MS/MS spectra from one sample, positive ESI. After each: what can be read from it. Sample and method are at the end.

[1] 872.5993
86.0964|5.1 <C5H12N+>
104.1069|100.0 <C5H14NO+>
132.1019|21.1 <C6H14NO2+>
178.1072|3.5
533.2527|2.3
534.2594|4.5
544.3661|2.8
593.2776|3.2
594.2797|4.6
872.5990|43.8 <C54H82NO8+ precursor>
Annotation: Ion formula probably C54H82NO8+. Retention 584 s.

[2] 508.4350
81.0699|6.8 <C6H9+>
83.0857|7.0 <C6H11+>
85.1014|11.0 <C6H13+>
95.0855|9.3 <C7H11+>
97.1013|3.6
109.0648|4.5 <C7H9O+>
109.1014|7.7 <C8H13+>
112.1076|3.4
125.1317|3.3
127.0752|31.5 <C7H11O2+>
139.0753|47.6 <C8H11O2+>
149.0595|3.6
151.1484|3.0
163.1482|3.5
165.0926|3.2
177.0909|7.2 <C11H13O2+>
319.2998|8.3 <C22H39O+>
347.3305|17.8 <C24H43O+>
408.4883|3.0
417.3716|18.4 <C28H49O2+ (loss of C3H9NO2)>
432.5119|3.2
445.3670|49.8 <C29H49O3+ (loss of C2H9NO)>
463.3779|100.0 <C29H51O4+ (loss of C2H7N)>
467.3494|7.1
Annotation: Ion formula probably C31H58NO4+. Retention 564 s.

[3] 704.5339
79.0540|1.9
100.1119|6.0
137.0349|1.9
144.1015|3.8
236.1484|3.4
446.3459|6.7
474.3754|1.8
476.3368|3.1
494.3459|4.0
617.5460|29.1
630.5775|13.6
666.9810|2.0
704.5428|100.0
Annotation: Low-mass fragments fit 100.1119 C6H14N+, 79.0540 C6H7+. Retention 577 s.

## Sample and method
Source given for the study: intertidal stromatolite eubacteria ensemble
Acquired on: Q Exactive
Study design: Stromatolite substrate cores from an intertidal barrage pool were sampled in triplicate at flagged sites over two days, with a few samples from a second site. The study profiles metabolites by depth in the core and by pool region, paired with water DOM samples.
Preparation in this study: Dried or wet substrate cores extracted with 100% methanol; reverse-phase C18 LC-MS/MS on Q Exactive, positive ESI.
Extract: methanol (100%)
Method: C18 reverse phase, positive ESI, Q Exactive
Material: stromatolite substrate core
Core depth: top
Study: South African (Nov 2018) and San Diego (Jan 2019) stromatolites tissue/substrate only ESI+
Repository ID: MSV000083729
